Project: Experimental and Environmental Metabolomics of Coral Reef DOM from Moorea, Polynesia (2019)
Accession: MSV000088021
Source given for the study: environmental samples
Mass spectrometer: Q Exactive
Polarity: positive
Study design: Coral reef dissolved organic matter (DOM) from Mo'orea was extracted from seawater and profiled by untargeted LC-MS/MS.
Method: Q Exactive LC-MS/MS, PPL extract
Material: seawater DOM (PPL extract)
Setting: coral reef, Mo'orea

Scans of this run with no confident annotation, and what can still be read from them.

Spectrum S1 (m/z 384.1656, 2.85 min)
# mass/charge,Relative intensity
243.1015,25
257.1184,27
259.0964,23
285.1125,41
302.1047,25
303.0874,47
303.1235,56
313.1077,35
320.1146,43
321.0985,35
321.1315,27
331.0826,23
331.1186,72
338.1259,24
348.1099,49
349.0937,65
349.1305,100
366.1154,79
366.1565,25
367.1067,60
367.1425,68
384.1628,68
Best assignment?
Not annotated.

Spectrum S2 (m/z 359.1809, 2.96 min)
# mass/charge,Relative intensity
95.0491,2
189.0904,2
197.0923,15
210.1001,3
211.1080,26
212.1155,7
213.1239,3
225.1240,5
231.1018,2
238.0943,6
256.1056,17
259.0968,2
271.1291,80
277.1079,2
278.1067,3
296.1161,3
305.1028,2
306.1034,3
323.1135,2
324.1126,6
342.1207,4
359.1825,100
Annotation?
Ion formula probably C16H27N2O7+. This scan alone may not settle the call. Estimated probability 0.73.
Peak formulas, by exact mass: 197.0923: C9H13N2O3+; 211.1080: C10H15N2O3+; 225.1240: C11H17N2O3+; 256.1056: C11H16N2O5+•; 271.1291: C12H19N2O5+; 359.1825: precursor

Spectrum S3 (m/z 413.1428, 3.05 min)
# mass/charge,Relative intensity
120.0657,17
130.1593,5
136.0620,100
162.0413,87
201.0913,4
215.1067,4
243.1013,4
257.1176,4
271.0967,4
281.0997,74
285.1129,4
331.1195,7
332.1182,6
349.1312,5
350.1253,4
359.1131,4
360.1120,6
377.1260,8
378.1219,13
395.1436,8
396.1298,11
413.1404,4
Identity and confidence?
[M+H]+ of C15H20N6O8, probably N6-Threonylcarbamoyladenosine, CC(O)C(NC(=O)Nc1ncnc2c1ncn2C1OC(CO)C(O)C1O)C(=O)O. Likely class: Purine nucleosides. Estimated probability 0.72.
Chance of each structure for C15H20N6O8 [M+H]+: N6-Threonylcarbamoyladenosine, CC(O)C(NC(=O)Nc1ncnc2c1ncn2C1OC(CO)C(O)C1O)C(=O)O 0.72; something else 0.28
Peak formulas, by exact mass: 120.0657: C4H10NO3+ from *NC(C(=O)O)C(C)O; 136.0620: C5H6N5+ protonated adenine; 162.0413: C6H4N5O+; 281.0997: C10H13N6O4+ from *n1cnc2c(NC(=O)NC(C(=O)O)C(C)O)ncnc21; 413.1404: precursor

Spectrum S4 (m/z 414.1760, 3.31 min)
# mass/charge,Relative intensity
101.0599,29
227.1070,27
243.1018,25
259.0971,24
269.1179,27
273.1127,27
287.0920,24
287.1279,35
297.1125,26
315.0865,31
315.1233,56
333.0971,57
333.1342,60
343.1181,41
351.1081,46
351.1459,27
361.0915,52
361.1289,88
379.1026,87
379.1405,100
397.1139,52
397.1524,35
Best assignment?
C19H28NO9+; most likely C19H24O9 as [M+NH4]+. No structure assigned. Estimated probability 0.99.
Peak formulas, by exact mass: 101.0599: C5H9O2+; 227.1070: C15H15O2+; 269.1179: C17H17O3+; 273.1127: C16H17O4+; 287.0920: C16H15O5+; 287.1279: C17H19O4+; 297.1125: C18H17O4+; 315.0865: C17H15O6+; 315.1233: C18H19O5+; 333.0971: C17H17O7+; 333.1342: C18H21O6+; 343.1181: C19H19O6+; 351.1081: C17H19O8+; 361.1289: C19H21O7+

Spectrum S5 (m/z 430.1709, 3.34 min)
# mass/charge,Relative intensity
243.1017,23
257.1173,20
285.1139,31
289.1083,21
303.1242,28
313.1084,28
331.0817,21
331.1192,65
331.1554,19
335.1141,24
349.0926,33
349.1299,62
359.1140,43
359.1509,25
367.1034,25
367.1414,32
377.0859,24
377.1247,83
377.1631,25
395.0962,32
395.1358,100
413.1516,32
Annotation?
C19H28NO10+; most likely C19H24O10 as [M+NH4]+. No structure assigned.

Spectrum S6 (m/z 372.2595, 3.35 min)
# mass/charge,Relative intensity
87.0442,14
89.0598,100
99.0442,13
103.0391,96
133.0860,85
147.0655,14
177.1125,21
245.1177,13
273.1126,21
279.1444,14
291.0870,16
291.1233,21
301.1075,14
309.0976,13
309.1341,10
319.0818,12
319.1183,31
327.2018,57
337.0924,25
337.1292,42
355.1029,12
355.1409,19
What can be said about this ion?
C16H38NO8+; most likely C16H34O8 as [M+NH4]+. No structure assigned. Likely class: Organooxygen compounds. Estimated probability 0.87.
Chance of each structure for C16H34O8 [M+NH4]+: CCOCCOCCOCCOCCOCCOCCOCCO 0.20; something else 0.80
Peak formulas, by exact mass: 87.0442: C4H7O2+; 89.0598: C4H9O2+; 99.0442: C5H7O2+; 103.0391: C4H7O3+; 133.0860: C6H13O3+; 147.0655: C6H11O4+; 177.1125: C8H17O4+; 327.2018: C14H31O8+

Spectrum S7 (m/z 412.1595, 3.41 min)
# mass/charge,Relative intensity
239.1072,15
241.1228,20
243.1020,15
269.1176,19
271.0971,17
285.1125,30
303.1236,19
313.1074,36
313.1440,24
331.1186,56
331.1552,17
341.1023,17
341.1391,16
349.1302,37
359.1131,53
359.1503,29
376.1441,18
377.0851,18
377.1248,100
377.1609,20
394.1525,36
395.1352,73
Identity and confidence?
C19H26NO9+; most likely C19H22O9 as [M+NH4]+. No structure assigned. Estimated probability 0.95.
Peak formulas, by exact mass: 239.1072: C16H15O2+; 241.1228: C16H17O2+; 243.1020: C15H15O3+; 269.1176: C17H17O3+; 271.0971: C16H15O4+; 285.1125: C17H17O4+; 303.1236: C17H19O5+; 313.1074: C18H17O5+; 331.1186: C18H19O6+; 341.1023: C19H17O6+; 359.1131: C19H19O7+; 395.1352: C19H23O9+

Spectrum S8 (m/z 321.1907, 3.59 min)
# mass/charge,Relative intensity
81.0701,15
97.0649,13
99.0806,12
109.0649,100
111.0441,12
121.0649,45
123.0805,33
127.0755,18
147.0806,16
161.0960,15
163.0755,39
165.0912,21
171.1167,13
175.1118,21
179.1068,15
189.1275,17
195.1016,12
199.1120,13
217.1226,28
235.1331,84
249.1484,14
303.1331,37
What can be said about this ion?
C15H29O7+; most likely C15H28O7 as [M+H]+. No structure assigned. Estimated probability 0.84.
Peak formulas, by exact mass: 81.0701: C6H9+; 97.0649: C6H9O+; 99.0806: C6H11O+; 109.0649: C7H9O+; 111.0441: C6H7O2+; 121.0649: C8H9O+; 123.0805: C8H11O+; 127.0755: C7H11O2+; 147.0806: C10H11O+; 161.0960: C11H13O+; 163.0755: C10H11O2+; 165.0912: C10H13O2+; 171.1167: C13H15+; 175.1118: C12H15O+; 189.1275: C13H17O+; 217.1226: C14H17O2+; 235.1331: C14H19O3+; 249.1484: C15H21O3+

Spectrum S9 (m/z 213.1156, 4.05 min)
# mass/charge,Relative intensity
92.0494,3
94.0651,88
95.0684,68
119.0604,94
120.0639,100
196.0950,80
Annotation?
Small ions: 94.0651 C6H8N+.

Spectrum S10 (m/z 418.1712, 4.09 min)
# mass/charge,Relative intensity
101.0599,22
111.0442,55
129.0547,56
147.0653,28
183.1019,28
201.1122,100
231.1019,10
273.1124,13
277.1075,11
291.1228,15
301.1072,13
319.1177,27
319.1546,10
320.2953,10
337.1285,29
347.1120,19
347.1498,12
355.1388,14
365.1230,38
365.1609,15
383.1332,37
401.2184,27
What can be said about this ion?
C18H28NO10+; most likely C18H24O10 as [M+NH4]+. No structure assigned. This scan alone may not settle the call. Estimated probability 0.89.
Peak formulas, by exact mass: 101.0599: C5H9O2+; 111.0442: C6H7O2+; 129.0547: C6H9O3+; 147.0653: C6H11O4+; 183.1019: C10H15O3+; 201.1122: C10H17O4+; 273.1124: C16H17O4+; 277.1075: C15H17O5+; 291.1228: C16H19O5+; 301.1072: C17H17O5+; 319.1177: C17H19O6+; 337.1285: C17H21O7+; 347.1120: C18H19O7+; 355.1388: C17H23O8+; 365.1230: C18H21O8+; 383.1332: C18H23O9+

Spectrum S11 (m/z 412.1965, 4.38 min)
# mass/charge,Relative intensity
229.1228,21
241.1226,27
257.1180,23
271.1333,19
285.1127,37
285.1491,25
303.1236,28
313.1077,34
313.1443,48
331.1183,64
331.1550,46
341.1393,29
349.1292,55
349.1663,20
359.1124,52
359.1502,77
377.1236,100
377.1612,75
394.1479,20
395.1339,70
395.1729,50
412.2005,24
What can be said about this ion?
C20H30NO8+; most likely C20H26O8 as [M+NH4]+. No structure assigned. Estimated probability 0.95.
Peak formulas, by exact mass: 229.1228: C15H17O2+; 271.1333: C17H19O3+; 285.1127: C17H17O4+; 285.1491: C18H21O3+; 303.1236: C17H19O5+; 313.1077: C18H17O5+; 313.1443: C19H21O4+; 331.1183: C18H19O6+; 331.1550: C19H23O5+; 341.1393: C20H21O5+; 349.1292: C18H21O7+; 359.1502: C20H23O6+; 412.2005: precursor

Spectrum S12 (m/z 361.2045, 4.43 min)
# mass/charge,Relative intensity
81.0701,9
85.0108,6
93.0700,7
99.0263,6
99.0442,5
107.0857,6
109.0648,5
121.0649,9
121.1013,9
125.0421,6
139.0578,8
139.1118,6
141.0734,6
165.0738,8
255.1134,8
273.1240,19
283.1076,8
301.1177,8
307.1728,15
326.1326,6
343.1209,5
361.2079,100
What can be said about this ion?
Precursor loses 3 H2O to 307.1728. Small ions: 139.1118 C9H15O+, 121.1013 C9H13+, 121.0649 C8H9O+, 109.0648 C7H9O+, 107.0857 C8H11+, 99.0442 C5H7O2+, 93.0700 C7H9+, 81.0701 C6H9+.

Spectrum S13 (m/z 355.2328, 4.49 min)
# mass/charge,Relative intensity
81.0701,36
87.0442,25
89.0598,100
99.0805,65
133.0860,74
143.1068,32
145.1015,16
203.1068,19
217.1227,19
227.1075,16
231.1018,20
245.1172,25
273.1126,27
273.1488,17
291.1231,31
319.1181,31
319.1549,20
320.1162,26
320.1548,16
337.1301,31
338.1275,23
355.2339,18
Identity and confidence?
C16H35O8+; most likely C16H34O8 as [M+H]+. No structure assigned. Likely class: Organooxygen compounds. This scan alone may not settle the call. Estimated probability 0.92.
Chance of each structure for C16H34O8 [M+H]+: CCC(CO)(COCCOCCO)COCCOCCOCCO (in silico) 0.13; something else 0.87
Peak formulas, by exact mass: 81.0701: C6H9+; 87.0442: C4H7O2+; 89.0598: C4H9O2+; 99.0805: C6H11O+; 133.0860: C6H13O3+; 143.1068: C8H15O2+; 145.1015: C11H13+; 355.2339: precursor

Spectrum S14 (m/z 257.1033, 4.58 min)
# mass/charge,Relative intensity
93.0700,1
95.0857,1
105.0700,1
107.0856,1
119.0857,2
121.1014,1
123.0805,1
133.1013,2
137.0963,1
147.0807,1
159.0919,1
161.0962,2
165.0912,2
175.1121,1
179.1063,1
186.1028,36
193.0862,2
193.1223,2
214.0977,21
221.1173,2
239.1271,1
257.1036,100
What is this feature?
Tentatively Lumiflavin, Cc1cc2nc3c(O)nc(=O)nc-3n(C)c2cc1C or a related isomer (C13H12N4O2, [M+H]+). Estimated probability 0.52.
Chance of each structure for C13H12N4O2 [M+H]+: Lumiflavin, Cc1cc2nc3c(O)nc(=O)nc-3n(C)c2cc1C 0.18; something else 0.82
Peak formulas, by exact mass: 119.0857: C9H11+; 133.1013: C10H13+; 147.0807: C10H11O+; 161.0962: C11H13O+; 186.1028: C11H12N3+; 214.0977: C12H12N3O+; 257.1036: precursor

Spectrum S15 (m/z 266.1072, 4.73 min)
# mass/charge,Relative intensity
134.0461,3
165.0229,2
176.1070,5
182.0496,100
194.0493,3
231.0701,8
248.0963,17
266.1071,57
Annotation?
[M+H]+ of C11H15N5OS, probably CSc1nc(NCC=C(C)CO)c2[nH]cnc2n1. Likely class: Imidazopyrimidines. Estimated probability 0.80.
Chance of each structure for C11H15N5OS [M+H]+: CSc1nc(NCC=C(C)CO)c2[nH]cnc2n1 0.80; something else 0.20
Peak formulas, by exact mass: 182.0496: C6H8N5S+ from *Nc1nc(SC)nc2nc[nH]c12; 231.0701: C11H11N4S+; 248.0963: C11H14N5S+; 266.1071: precursor

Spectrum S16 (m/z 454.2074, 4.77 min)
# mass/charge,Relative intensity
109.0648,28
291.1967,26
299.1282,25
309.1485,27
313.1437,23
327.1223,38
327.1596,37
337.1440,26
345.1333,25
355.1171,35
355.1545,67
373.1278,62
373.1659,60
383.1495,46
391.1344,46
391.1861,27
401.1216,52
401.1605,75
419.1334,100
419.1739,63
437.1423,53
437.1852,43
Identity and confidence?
C22H32NO9+; most likely C22H28O9 as [M+NH4]+. No structure assigned. Likely class: Prenol lipids. Estimated probability 0.89.
Peak formulas, by exact mass: 109.0648: C7H9O+; 309.1485: C20H21O3+; 313.1437: C19H21O4+; 327.1223: C19H19O5+; 327.1596: C20H23O4+; 337.1440: C21H21O4+; 345.1333: C19H21O6+; 355.1171: C20H19O6+; 355.1545: C21H23O5+; 373.1278: C20H21O7+; 373.1659: C21H25O6+; 383.1495: C22H23O6+; 401.1605: C22H25O7+

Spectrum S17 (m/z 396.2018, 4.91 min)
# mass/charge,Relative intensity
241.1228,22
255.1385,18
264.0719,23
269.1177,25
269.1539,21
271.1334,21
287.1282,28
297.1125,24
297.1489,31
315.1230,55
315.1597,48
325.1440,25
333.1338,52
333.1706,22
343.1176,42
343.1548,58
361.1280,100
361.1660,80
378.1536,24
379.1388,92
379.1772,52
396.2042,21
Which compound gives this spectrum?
C20H30NO7+; most likely C20H26O7 as [M+NH4]+. No structure assigned. Estimated probability 0.98.
Peak formulas, by exact mass: 255.1385: C17H19O2+; 269.1177: C17H17O3+; 269.1539: C18H21O2+; 271.1334: C17H19O3+; 287.1282: C17H19O4+; 297.1125: C18H17O4+; 297.1489: C19H21O3+; 315.1230: C18H19O5+; 315.1597: C19H23O4+; 325.1440: C20H21O4+; 333.1338: C18H21O6+; 333.1706: C19H25O5+; 343.1548: C20H23O5+; 396.2042: precursor

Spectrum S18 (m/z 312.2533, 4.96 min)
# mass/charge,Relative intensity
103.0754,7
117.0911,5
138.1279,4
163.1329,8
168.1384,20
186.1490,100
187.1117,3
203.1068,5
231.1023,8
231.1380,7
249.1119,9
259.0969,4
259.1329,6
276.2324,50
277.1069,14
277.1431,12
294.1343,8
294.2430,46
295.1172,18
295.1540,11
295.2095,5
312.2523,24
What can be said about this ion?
C18H34NO3+; most likely C18H33NO3 as [M+H]+. No structure assigned. Estimated probability 0.77.
Peak formulas, by exact mass: 103.0754: C5H11O2+; 117.0911: C6H13O2+; 163.1329: C8H19O3+; 168.1384: C10H18NO+; 186.1490: C10H20NO2+; 276.2324: C18H30NO+; 294.2430: C18H32NO2+; 312.2523: precursor

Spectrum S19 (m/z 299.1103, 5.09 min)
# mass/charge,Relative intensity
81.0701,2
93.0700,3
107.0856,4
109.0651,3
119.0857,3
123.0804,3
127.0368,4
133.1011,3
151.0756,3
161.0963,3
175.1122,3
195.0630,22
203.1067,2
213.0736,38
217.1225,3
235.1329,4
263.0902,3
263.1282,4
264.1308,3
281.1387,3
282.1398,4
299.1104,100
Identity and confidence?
Ion formula probably C12H20NaO7+. Estimated probability 0.82.
Peak formulas, by exact mass: 81.0701: C6H9+; 93.0700: C7H9+; 107.0856: C8H11+; 109.0651: C7H9O+; 119.0857: C9H11+; 123.0804: C8H11O+; 127.0368: C4H8NaO3+; 133.1011: C10H13+; 151.0756: C9H11O2+; 161.0963: C11H13O+; 195.0630: C8H12NaO4+; 213.0736: C8H14NaO5+; 299.1104: precursor

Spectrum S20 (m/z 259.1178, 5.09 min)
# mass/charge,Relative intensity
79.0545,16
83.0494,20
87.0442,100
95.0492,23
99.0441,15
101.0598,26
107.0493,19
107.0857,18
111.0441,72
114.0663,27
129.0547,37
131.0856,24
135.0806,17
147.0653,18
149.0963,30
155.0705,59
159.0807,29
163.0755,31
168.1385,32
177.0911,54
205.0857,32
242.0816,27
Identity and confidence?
C12H19O6+; most likely C12H18O6 as [M+H]+. No structure assigned. Estimated probability 0.85.
Peak formulas, by exact mass: 79.0545: C6H7+; 83.0494: C5H7O+; 87.0442: C4H7O2+; 95.0492: C6H7O+; 99.0441: C5H7O2+; 101.0598: C5H9O2+; 107.0493: C7H7O+; 107.0857: C8H11+; 111.0441: C6H7O2+; 129.0547: C6H9O3+; 131.0856: C10H11+; 135.0806: C9H11O+; 147.0653: C6H11O4+; 149.0963: C10H13O+; 155.0705: C8H11O3+; 159.0807: C11H11O+; 163.0755: C10H11O2+; 177.0911: C11H13O2+; 205.0857: C12H13O3+

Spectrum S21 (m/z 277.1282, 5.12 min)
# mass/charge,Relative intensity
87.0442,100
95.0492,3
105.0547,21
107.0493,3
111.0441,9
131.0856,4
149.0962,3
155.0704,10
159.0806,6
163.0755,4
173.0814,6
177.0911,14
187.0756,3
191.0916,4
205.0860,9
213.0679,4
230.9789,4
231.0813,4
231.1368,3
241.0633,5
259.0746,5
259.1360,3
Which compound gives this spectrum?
C12H21O7+; most likely C12H20O7 as [M+H]+. No structure assigned. Estimated probability 0.89.
Chance of each structure: 3R-[3R-(3R-Hydroxybutyryloxy)-butyryloxy)buteric acid, CC(O)CC(=O)OC(C)CC(=O)OC(C)CC(=O)O as [M+H]+ 0.43; CC(O)CC(=O)OCC(O)C(O)COC(=O)CC(C)O as [M+H-H2O]+ 0.04; something else 0.53
Peak formulas, by exact mass: 87.0442: C4H7O2+; 105.0547: C4H9O3+; 111.0441: C6H7O2+; 155.0704: C8H11O3+; 159.0806: C11H11O+; 163.0755: C10H11O2+; 173.0814: C8H13O4+; 177.0911: C11H13O2+; 205.0860: C12H13O3+

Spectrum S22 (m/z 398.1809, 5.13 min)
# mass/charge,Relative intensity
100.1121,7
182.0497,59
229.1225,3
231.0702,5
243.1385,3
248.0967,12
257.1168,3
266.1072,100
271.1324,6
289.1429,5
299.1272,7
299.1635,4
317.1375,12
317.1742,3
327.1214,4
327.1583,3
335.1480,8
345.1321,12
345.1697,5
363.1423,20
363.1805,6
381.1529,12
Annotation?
Composition C19H28NO8+; not identified further. This scan alone may not settle the call. Much of the strong signal is not assigned to this ion.
